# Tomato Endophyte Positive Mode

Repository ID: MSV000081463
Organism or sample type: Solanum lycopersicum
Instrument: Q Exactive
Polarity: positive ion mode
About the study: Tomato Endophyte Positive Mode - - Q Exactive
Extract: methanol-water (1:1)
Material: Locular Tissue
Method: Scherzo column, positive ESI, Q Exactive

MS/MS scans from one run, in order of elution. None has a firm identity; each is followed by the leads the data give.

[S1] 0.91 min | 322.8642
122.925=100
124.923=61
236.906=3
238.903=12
Likely inorganic or metal-containing ion. (p = 0.80)

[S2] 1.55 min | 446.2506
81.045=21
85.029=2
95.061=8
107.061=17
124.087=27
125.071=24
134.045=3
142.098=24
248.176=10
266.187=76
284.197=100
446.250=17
C20H36N3O8+; most likely C20H35N3O8 as [M+H]+. No structure assigned. (p = 0.78).
Peaks: 81.045 C4H5N2+; 95.061 C5H7N2+; 107.061 C6H7N2+; 124.087 C6H10N3+; 125.071 C6H9N2O+; 142.098 C6H12N3O+; 248.176 C14H22N3O+; 266.187 C14H24N3O2+; 284.197 C14H26N3O3+; 446.250 C20H36N3O8+ (precursor)

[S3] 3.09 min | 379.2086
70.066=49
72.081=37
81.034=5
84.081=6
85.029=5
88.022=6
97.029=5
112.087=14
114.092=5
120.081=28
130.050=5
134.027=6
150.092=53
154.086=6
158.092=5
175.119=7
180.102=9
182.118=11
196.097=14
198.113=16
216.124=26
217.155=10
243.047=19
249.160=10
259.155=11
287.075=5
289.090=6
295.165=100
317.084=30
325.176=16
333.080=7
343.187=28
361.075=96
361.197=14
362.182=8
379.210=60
C16H31N2O8+; most likely C16H30N2O8 as [M+H]+. No structure assigned. Likely class: Carboxylic acids and derivatives. A better scan would help confirm this. (p = 0.86).
Peaks: 70.066 C4H8N+; 72.081 C4H10N+; 81.034 C5H5O+; 84.081 C5H10N+; 85.029 C4H5O2+; 97.029 C5H5O2+; 114.092 C6H12NO+; 120.081 C8H10N+; 130.050 C5H8NO3+; 150.092 C9H12NO+; 154.086 C8H12NO2+; 180.102 C10H14NO2+; 182.118 C10H16NO2+; 196.097 C10H14NO3+; 198.113 C10H16NO3+; 216.124 C10H18NO4+; 217.155 C10H21N2O3+; 249.160 C14H21N2O2+; 259.155 C13H23O5+; 295.165 C15H23N2O4+ loss of CH8O4; 325.176 C16H25N2O5+ loss of 3 H2O; 343.187 C16H27N2O6+ loss of 2 H2O; 361.197 C16H29N2O7+ loss of H2O; 362.182 C16H28NO8+ loss of NH3; 379.210 C16H31N2O8+ (precursor)
Chance of each structure for C16H30N2O8 [M+H]+: CC(C)C(NC(=O)C(NCC(=O)C(O)C(O)C(O)CO)C(C)C)C(=O)O (in silico): 10%; CC(C)C(NC(=O)C(NCC1(O)OC(CO)C(O)C1O)C(C)C)C(=O)O (in silico): 3%; other: 87%

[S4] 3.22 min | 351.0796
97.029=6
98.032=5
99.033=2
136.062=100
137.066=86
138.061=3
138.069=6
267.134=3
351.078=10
By mass alone: 136.062 C5H6N5+, 97.029 C5H5O2+.

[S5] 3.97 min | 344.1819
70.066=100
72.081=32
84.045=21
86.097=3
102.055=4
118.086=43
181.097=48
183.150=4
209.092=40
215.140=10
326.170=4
[M+H]+ of C15H25N3O6; a weak lead is Glu-Val-Pro, CC(C)C(NC(=O)C(N)CCC(=O)O)C(=O)N1CCCC1C(=O)O or something close to it. (p = 0.50).
Peaks: 70.066 C4H8N+; 72.081 C4H10N+; 84.045 C4H6NO+; 102.055 C4H8NO2+; 118.086 C5H12NO2+; 181.097 C9H13N2O2+; 183.150 C10H19N2O+; 209.092 C10H13N2O3+; 215.140 C10H19N2O3+
Chance of each structure for C15H25N3O6 [M+H]+: Glu-Pro-Val, CC(C)C(NC(=O)C1CCCN1C(=O)C(N)CCC(=O)O)C(=O)O: 25%; Glu-Val-Pro, CC(C)C(NC(=O)C(N)CCC(=O)O)C(=O)N1CCCC1C(=O)O: 12%; other: 63%

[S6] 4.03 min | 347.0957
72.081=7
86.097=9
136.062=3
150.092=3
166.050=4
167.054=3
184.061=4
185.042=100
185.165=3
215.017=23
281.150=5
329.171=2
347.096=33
Ion formula probably C12H20NaO10+. (p = 0.55).
Peaks: 185.042 C6H10NaO5+; 215.017 C6H8NaO7+; 347.096 C12H20NaO10+ (precursor)

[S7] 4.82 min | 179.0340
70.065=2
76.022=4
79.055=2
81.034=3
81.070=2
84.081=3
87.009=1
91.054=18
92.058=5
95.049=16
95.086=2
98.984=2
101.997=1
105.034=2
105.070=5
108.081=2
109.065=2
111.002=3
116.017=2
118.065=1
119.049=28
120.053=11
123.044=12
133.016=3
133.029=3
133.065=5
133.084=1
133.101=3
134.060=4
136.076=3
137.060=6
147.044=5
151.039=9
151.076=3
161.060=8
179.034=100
Mass differences fit CO to 151.039, CH2O2 to 133.029. By mass alone: 123.044 C7H7O2+, 91.054 C7H7+, 81.034 C5H5O+.

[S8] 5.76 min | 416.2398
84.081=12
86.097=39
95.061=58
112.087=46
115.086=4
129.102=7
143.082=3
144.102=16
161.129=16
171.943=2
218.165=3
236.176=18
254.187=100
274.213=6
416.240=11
C19H34N3O7+; most likely C19H33N3O7 as [M+H]+. No structure assigned. (p = 0.76).
Peaks: 84.081 C5H10N+; 86.097 C5H12N+; 95.061 C5H7N2+; 112.087 C5H10N3+; 129.102 C6H13N2O+; 144.102 C7H14NO2+; 161.129 C7H17N2O2+; 236.176 C13H22N3O+; 254.187 C13H24N3O2+; 274.213 C13H28N3O3+; 416.240 C19H34N3O7+ (precursor)
